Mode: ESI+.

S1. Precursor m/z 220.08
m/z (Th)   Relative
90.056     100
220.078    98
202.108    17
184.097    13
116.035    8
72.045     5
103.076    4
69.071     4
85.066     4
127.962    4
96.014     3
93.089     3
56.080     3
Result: Low-mass fragments fit 90.056 C3H8NO2+. Formula: undetermined. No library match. Retention time: 7.5 min.

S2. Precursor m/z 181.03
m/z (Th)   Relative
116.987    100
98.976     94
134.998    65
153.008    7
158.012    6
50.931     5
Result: Likely calcium adduct ion: CaC9H10Na+. Retention time: 7.6 min.

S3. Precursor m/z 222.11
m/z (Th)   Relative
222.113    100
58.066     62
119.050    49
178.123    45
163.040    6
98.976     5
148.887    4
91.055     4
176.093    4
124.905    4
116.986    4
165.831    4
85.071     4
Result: Low-mass fragments fit 58.066 C3H8N+. Formula: undetermined. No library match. Retention time: 7.6 min.

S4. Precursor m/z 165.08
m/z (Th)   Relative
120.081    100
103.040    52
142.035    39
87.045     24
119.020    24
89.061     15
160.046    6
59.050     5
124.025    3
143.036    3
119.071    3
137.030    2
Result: Low-mass fragments fit 120.081 C8H10N+, 59.050 C3H7O+. Formula: undetermined. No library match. Retention time: 7.6 min.

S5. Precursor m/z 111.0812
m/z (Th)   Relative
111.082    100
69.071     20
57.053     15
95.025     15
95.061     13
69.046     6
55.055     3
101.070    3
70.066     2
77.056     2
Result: Low-mass fragments fit 95.061 C5H7N2+, 70.066 C4H8N+, 69.071 C5H9+, 69.046 C3H5N2+, 55.055 C4H7+. Formula: undetermined. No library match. Retention time: 7.7 min.

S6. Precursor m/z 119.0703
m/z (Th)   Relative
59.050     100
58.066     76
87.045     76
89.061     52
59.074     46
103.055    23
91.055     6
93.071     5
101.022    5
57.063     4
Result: Low-mass fragments fit 89.061 C4H9O2+, 87.045 C4H7O2+, 59.050 C3H7O+, 58.066 C3H8N+. Formula: undetermined. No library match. Retention time: 7.7 min.

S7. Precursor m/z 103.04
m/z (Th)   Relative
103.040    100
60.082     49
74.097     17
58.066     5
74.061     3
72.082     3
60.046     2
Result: Formula: undetermined. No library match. Retention time: 7.7 min.

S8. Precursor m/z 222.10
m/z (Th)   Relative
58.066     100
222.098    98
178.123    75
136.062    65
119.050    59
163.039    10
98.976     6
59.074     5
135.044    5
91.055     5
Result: Low-mass fragments fit 91.055 C7H7+, 58.066 C3H8N+. Formula: undetermined. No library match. Retention time: 7.7 min.

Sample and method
Sample origin: Flavobacterium_sp
MS platform: Q Exactive
Preparation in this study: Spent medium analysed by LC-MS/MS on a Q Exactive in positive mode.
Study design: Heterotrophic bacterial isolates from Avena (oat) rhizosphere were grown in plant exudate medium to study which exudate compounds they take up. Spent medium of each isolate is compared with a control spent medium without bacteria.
Material: spent medium
Method: Q Exactive, positive mode, LC-MS/MS
Treatment: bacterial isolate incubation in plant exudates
Strain: URHB0058
Data set: Avena isolates exudates uptake
